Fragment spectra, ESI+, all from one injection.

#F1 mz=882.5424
81.0337/30 = C5H5O+,81.0700/15 = C6H9+
83.0857/21 = C6H11+,85.0285/15 = C4H5O2+
91.0542/13 = C7H7+,95.0491/14 = C6H7O+
95.0855/15 = C7H11+,105.0699/10 = C8H9+
119.0856/10 = C9H11+,157.1012/10 = C12H13+
175.1119/13 = C12H15O+,193.1223/40 = C12H17O2+
211.1330/49 = C12H19O3+,267.1589/18 = C15H23O4+
285.1693/62 = C15H25O5+,313.2732/73 = C19H37O3+
505.3891/15 = C31H53O5+,523.3993/100 = C31H55O6+
-> C43H80NO17+; most likely C43H76O17 as [M+NH4]+. No structure assigned. RT 792 s.

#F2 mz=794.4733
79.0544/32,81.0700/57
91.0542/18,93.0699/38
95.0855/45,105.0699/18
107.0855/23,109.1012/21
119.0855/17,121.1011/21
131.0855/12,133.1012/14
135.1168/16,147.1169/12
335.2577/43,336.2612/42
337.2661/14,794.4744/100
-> Low-mass fragments fit 147.1169 C11H15+, 135.1168 C10H15+, 133.1012 C10H13+, 131.0855 C10H11+, 121.1011 C9H13+, 119.0855 C9H11+, 109.1012 C8H13+, 107.0855 C8H11+, 105.0699 C8H9+, 95.0855 C7H11+, 93.0699 C7H9+, 91.0542 C7H7+, 81.0700 C6H9+, 79.0544 C6H7+. RT 795 s.

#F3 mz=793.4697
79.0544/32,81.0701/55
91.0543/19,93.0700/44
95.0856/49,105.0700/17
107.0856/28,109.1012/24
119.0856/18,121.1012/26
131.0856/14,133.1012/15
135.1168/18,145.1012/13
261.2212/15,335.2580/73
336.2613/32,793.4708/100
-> Low-mass fragments fit 145.1012 C11H13+, 135.1168 C10H15+, 133.1012 C10H13+, 131.0856 C10H11+, 121.1012 C9H13+, 119.0856 C9H11+, 109.1012 C8H13+, 107.0856 C8H11+, 105.0700 C8H9+, 95.0856 C7H11+, 93.0700 C7H9+, 91.0543 C7H7+, 81.0701 C6H9+, 79.0544 C6H7+. RT 796 s.

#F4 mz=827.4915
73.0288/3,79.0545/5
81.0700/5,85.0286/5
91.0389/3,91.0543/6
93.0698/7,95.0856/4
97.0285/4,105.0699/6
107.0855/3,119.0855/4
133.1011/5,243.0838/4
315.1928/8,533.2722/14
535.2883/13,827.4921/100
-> Low-mass fragments fit 133.1011 C10H13+, 119.0855 C9H11+, 107.0855 C8H11+, 105.0699 C8H9+, 97.0285 C5H5O2+, 95.0856 C7H11+, 93.0698 C7H9+, 91.0543 C7H7+, 91.0389 C3H7O3+, 85.0286 C4H5O2+, 81.0700 C6H9+, 79.0545 C6H7+, 73.0288 C3H5O2+. RT 799 s.

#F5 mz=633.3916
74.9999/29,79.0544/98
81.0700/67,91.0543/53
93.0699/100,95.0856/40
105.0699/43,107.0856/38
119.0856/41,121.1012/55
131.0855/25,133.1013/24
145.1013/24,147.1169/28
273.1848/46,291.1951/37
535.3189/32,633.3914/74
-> Ranked ion formulas (unconfirmed): C36H58O7P+ (score 0.54, explains 100%). Top candidate: [M+H]+ of C36H57O7P. Under C36H58O7P+: fragment formulas: 535.3189 C30H48O6P+, 291.1951 C18H27O3+, 273.1848 C18H25O2+, 147.1169 C11H15+, 145.1013 C11H13+, 133.1013 C10H13+, 131.0855 C10H11+, 121.1012 C9H13+, 119.0856 C9H11+, 107.0856 C8H11+, 105.0699 C8H9+, 95.0856 C7H11+, 93.0699 C7H9+, 91.0543 C7H7+, 81.0700 C6H9+, 79.0544 C6H7+. RT 801 s.

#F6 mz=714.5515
79.0544/5 = C6H7+,81.0700/7 = C6H9+
91.0542/5 = C7H7+,93.0700/6 = C7H9+
94.0652/10 = C6H8N+,95.0855/5 = C7H11+
105.0700/4 = C8H9+,107.0856/4 = C8H11+
119.0856/5 = C9H11+,121.1012/5 = C9H13+
245.2264/4 = C18H29+,250.2531/8 = C17H32N+
262.2527/100 = C18H32N+,272.2582/5 = C16H34NO2+
280.2631/7 = C18H34NO+,287.1096/32
516.4777/18 = C34H62NO2+,534.4880/9 = C34H64NO3+
-> A weak lead: HexCer 34:2;O3, C40H75NO9, [M+H]+. RT 802 s.

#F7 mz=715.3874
262.2527/25,263.2563/6
269.0996/4 = C11H18NaO6+,287.1097/68 = C11H20NaO7+
349.1990/8 = C18H30NaO5+,451.2668/6 = C23H40NaO7+
469.2774/8 = C23H42NaO8+,715.3882/100 = C34H60NaO14+ (precursor)
-> Ion formula probably C34H60NaO14+. A better scan would help confirm this. RT 803 s.

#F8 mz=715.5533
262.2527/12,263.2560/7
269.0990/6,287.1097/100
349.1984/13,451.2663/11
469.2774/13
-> Ion formula C40H76NO9+; adduct and structure open. The selected precursor is its M+1 isotope peak. RT 804 s.

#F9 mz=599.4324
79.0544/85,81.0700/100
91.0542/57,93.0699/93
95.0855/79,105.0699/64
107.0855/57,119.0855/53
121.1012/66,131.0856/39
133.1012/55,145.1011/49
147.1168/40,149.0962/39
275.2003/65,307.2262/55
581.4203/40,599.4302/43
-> Ranked ion formulas (unconfirmed): C37H59O6+ (score 0.64, explains 100%). Under C37H59O6+: fragment formulas: 581.4203 C37H57O5+, 307.2262 C19H31O3+, 275.2003 C18H27O2+, 149.0962 C10H13O+, 147.1168 C11H15+, 145.1011 C11H13+, 133.1012 C10H13+, 131.0856 C10H11+, 121.1012 C9H13+, 119.0855 C9H11+, 107.0855 C8H11+, 105.0699 C8H9+, 95.0855 C7H11+, 93.0699 C7H9+, 91.0542 C7H7+, 81.0700 C6H9+, 79.0544 C6H7+. RT 806 s.

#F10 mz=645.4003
79.0544/76 = C6H7+,81.0337/37 = C5H5O+
81.0700/99 = C6H9+,91.0542/62 = C7H7+
93.0699/100 = C7H9+,95.0491/28 = C6H7O+
95.0855/61 = C7H11+,105.0699/51 = C8H9+
107.0855/61 = C8H11+,117.0699/29 = C9H9+
119.0856/39 = C9H11+,121.1012/49 = C9H13+
131.0855/38 = C10H11+,133.1013/45 = C10H13+
135.1168/28 = C10H15+,145.1014/29 = C11H13+
159.1169/30 = C12H15+,645.3986/53 = C37H57O9+ (precursor)
-> Ion formula probably C37H57O9+. This ion alone may not settle the call. RT 807 s.

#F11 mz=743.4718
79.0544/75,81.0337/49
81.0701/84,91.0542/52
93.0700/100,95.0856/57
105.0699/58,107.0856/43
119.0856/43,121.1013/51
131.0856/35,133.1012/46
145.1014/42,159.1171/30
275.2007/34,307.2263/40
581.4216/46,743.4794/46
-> Ranked ion formulas (unconfirmed): C43H67O10+ (score 0.66, explains 100%). Top candidate: [M+H]+ of C43H66O10. Under C43H67O10+: assigned ions: 581.4216 C37H57O5+, 307.2263 C19H31O3+, 275.2007 C18H27O2+, 159.1171 C12H15+, 145.1014 C11H13+, 133.1012 C10H13+, 131.0856 C10H11+, 121.1013 C9H13+, 119.0856 C9H11+, 107.0856 C8H11+, 105.0699 C8H9+, 95.0856 C7H11+, 93.0700 C7H9+, 91.0542 C7H7+, 81.0701 C6H9+, 81.0337 C5H5O+, 79.0544 C6H7+. Precursor loses C6H10O5 to 581.4216. RT 808 s.

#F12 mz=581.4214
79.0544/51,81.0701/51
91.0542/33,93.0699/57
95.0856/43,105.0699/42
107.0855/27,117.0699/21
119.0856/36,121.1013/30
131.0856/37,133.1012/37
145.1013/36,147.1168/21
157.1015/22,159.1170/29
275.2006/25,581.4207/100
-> Ranked ion formulas (unconfirmed): C37H57O5+ (score 0.74, explains 100%). Under C37H57O5+: fragments: 275.2006 C18H27O2+, 159.1170 C12H15+, 157.1015 C12H13+, 147.1168 C11H15+, 145.1013 C11H13+, 133.1012 C10H13+, 131.0856 C10H11+, 121.1013 C9H13+, 119.0856 C9H11+, 117.0699 C9H9+, 107.0855 C8H11+, 105.0699 C8H9+, 95.0856 C7H11+, 93.0699 C7H9+, 91.0542 C7H7+, 81.0701 C6H9+, 79.0544 C6H7+. RT 813 s.

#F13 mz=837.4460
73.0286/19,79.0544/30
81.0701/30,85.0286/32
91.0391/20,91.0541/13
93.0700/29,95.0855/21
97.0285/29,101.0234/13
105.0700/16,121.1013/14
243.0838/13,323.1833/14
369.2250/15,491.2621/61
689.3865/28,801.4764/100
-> Low-mass fragments fit 121.1013 C9H13+, 105.0700 C8H9+, 101.0234 C4H5O3+, 97.0285 C5H5O2+, 95.0855 C7H11+, 93.0700 C7H9+, 91.0541 C7H7+, 91.0391 C3H7O3+, 85.0286 C4H5O2+, 81.0701 C6H9+, 79.0544 C6H7+, 73.0286 C3H5O2+. RT 814 s.

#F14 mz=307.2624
79.0544/26 = C6H7+,81.0700/100 = C6H9+
91.0543/12 = C7H7+,93.0699/35 = C7H9+
95.0856/92 = C7H11+,105.0700/11 = C8H9+
107.0856/19 = C8H11+,109.1012/47 = C8H13+
121.1012/22 = C9H13+,123.1169/27 = C9H15+
131.0856/12 = C10H11+,133.1012/10 = C10H13+
135.1168/14 = C10H15+,137.1325/13 = C10H17+
173.1326/14,243.2107/15 = C18H27+
261.2213/16 = C18H29O+,307.2627/21 = C20H35O2+ (precursor)
-> C20H35O2+; most likely C20H34O2 as [M+H]+. No structure assigned. Class: Fatty Acyls. RT 815 s.

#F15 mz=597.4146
79.0545/45 = C6H7+,81.0701/27 = C6H9+
91.0543/22 = C7H7+,93.0700/45 = C7H9+
95.0492/11 = C6H7O+,95.0856/19 = C7H11+
97.1013/10 = C7H13+,105.0699/18 = C8H9+
107.0855/18 = C8H11+,109.1013/13 = C8H13+
119.0856/18 = C9H11+,121.1012/25 = C9H13+
131.0856/12 = C10H11+,133.1013/11 = C10H13+
223.1329/21 = C13H19O3+,273.1847/14 = C18H25O2+
291.1951/100 = C18H27O3+,597.4157/53 = C37H57O6+ (precursor)
-> Ion formula probably C37H57O6+. RT 816 s.

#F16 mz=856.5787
79.0545/51 = C6H7+,81.0701/72 = C6H9+
91.0543/33 = C7H7+,93.0700/65 = C7H9+
95.0855/53 = C7H11+,105.0700/31 = C8H9+
107.0855/44 = C8H11+,109.1012/61 = C8H13+
119.0856/25 = C9H11+,121.1012/35 = C9H13+
131.0856/22 = C10H11+,133.1012/25 = C10H13+
229.1437/47 = C12H21O4+,275.2002/24 = C18H27O2+
335.2579/100 = C21H35O3+,489.3573/30 = C30H49O5+
529.3886/74 = C33H53O5+,609.4523/24
-> C46H82NO13+; most likely C46H78O13 as [M+NH4]+. No structure assigned. This ion alone may not settle the call. RT 816 s.

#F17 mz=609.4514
79.0544/45 = C6H7+,81.0700/55 = C6H9+
91.0543/36 = C7H7+,93.0699/50 = C7H9+
95.0855/52 = C7H11+,105.0699/39 = C8H9+
107.0855/38 = C8H11+,109.1012/22 = C8H13+
119.0856/35 = C9H11+,121.1013/23 = C9H13+
131.0856/35 = C10H11+,133.1012/31 = C10H13+
145.1012/47 = C11H13+,147.1167/22 = C11H15+
159.1170/35 = C12H15+,257.1901/26 = C18H25O+
275.2003/32 = C18H27O2+,609.4516/100 = C39H61O5+ (precursor)
-> Ion formula probably C39H61O5+. RT 817 s.

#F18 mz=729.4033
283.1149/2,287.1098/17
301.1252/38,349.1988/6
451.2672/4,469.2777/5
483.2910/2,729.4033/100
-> Ranked ion formulas (unconfirmed): C35H62NaO14+ (score 0.25, explains 100%). RT 818 s.

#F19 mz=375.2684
79.0544/28 = C6H7+,81.0701/48 = C6H9+
91.0542/49 = C7H7+,93.0699/83 = C7H9+
95.0491/42 = C6H7O+,95.0855/48 = C7H11+
105.0699/100 = C8H9+,107.0855/52 = C8H11+
109.1013/29 = C8H13+,119.0856/95 = C9H11+
121.1012/86 = C9H13+,131.0856/55 = C10H11+
133.1012/62 = C10H13+,143.0856/30 = C11H11+
145.1013/74 = C11H13+,157.1013/55 = C12H13+
159.1169/43 = C12H15+,375.2670/30 = C27H35O+ (precursor)
-> Ion formula probably C27H35O+. RT 819 s.
Chance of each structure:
  3-hydroxy-10'-apo-alpha-carotenal, CC(C=CC=O)=CC=CC=C(C)C=CC=C(C)C=CC1C(C)=CC(O)CC1(C)C as [M+H-H2O]+: 0.13
  CC(C=CC=O)=CC=CC=C(C)C=CC=C(C)C=CC1C(C)=CC=CC1(C)C as [M+H]+ (in silico): 0.09
  something else: 0.78

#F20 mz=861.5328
79.0544/12 = C6H7+,81.0700/20 = C6H9+
85.0285/8 = C4H5O2+,91.0543/10 = C7H7+
93.0699/17 = C7H9+,95.0855/15 = C7H11+
105.0698/9 = C8H9+,107.0856/11 = C8H11+
109.1012/10 = C8H13+,119.0856/7 = C9H11+
133.1012/8 = C10H13+,335.2581/14 = C21H35O3+
336.2608/9,365.2293/8 = C19H34NaO5+
519.2927/9 = C27H44NaO8+,583.3089/12
610.4551/9 = C37H63NaO5+•,861.5345/100 = C46H78NaO13+ (precursor)
-> C46H78NaO13+; most likely C46H78O13 as [M+Na]+. No structure assigned. A better scan would help confirm this. RT 821 s.

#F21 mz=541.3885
79.0544/94 = C6H7+,81.0700/65 = C6H9+
91.0542/65 = C7H7+,93.0699/100 = C7H9+
95.0492/27 = C6H7O+,95.0855/51 = C7H11+
105.0699/51 = C8H9+,107.0855/39 = C8H11+
119.0855/36 = C9H11+,121.1012/25 = C9H13+
129.0699/18 = C10H9+,133.1012/19 = C10H13+
145.1012/20 = C11H13+,147.1168/44 = C11H15+
161.1327/16 = C12H17+,171.1168/33 = C13H15+
207.1380/26 = C13H19O2+,541.3889/79 = C34H53O5+ (precursor)
-> Ion formula probably C34H53O5+. RT 825 s.

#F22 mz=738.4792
79.0544/46 = C6H7+,81.0701/41 = C6H9+
91.0543/33 = C7H7+,93.0699/59 = C7H9+
95.0492/15 = C6H7O+,95.0855/32 = C7H11+
105.0699/28 = C8H9+,107.0855/20 = C8H11+
119.0856/21 = C9H11+,121.1012/14 = C9H13+
129.0697/13 = C10H9+,147.1169/32 = C11H15+
161.1326/13 = C12H17+,171.1169/24 = C13H15+
207.1381/19 = C13H19O2+,281.1744/61 = C16H25O4+
335.2581/52 = C21H35O3+,541.3889/100 = C34H53O5+
-> Ion formula probably C40H68NO11+. This ion alone may not settle the call. RT 828 s.

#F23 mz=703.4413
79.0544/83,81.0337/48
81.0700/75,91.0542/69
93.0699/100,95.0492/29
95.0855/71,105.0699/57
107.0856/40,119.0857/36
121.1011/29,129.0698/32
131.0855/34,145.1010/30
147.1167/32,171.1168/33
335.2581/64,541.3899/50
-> Ranked ion formulas (unconfirmed): C40H63O10+ (score 0.75, explains 100%). Top candidate: [M+H]+ of C40H62O10. Under C40H63O10+: assigned ions: 541.3899 C34H53O5+, 335.2581 C21H35O3+, 171.1168 C13H15+, 147.1167 C11H15+, 145.1010 C11H13+, 131.0855 C10H11+, 129.0698 C10H9+, 121.1011 C9H13+, 119.0857 C9H11+, 107.0856 C8H11+, 105.0699 C8H9+, 95.0855 C7H11+, 95.0492 C6H7O+, 93.0699 C7H9+, 91.0542 C7H7+, 81.0700 C6H9+, 81.0337 C5H5O+, 79.0544 C6H7+. Precursor loses C6H10O5 to 541.3899. RT 828 s.

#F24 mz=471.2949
71.0858/10 = C5H11+,81.0337/21 = C5H5O+
81.0700/7 = C6H9+,83.0856/6 = C6H11+
85.0649/33 = C5H9O+,85.1013/9 = C6H13+
95.0855/21 = C7H11+,99.0441/10 = C5H7O2+
109.0285/19 = C6H5O2+,109.1012/12 = C8H13+
127.0390/100 = C6H7O3+,183.1745/13 = C12H23O+
271.1172/8 = C13H19O6+,447.3452/6
-> Ion formula probably C25H43O8+. RT 829 s.

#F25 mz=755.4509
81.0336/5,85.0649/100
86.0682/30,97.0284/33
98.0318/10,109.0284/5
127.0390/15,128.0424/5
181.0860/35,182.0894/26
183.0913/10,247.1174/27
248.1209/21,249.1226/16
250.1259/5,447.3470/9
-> Low-mass fragments fit 127.0390 C6H7O3+, 109.0284 C6H5O2+, 97.0284 C5H5O2+, 85.0649 C5H9O+, 81.0336 C5H5O+. RT 829 s.

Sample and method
Organism: Solanum lycopersicum
Acquired on: Q Exactive
Preparation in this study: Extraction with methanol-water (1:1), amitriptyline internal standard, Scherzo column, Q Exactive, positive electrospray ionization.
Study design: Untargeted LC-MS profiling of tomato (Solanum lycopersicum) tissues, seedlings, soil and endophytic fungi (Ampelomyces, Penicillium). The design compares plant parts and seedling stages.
Time: 2 days post planting
Extract: methanol-water (1:1)
Material: Seedling
Method: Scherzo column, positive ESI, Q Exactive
Study: Tomato Endophyte Positive Mode
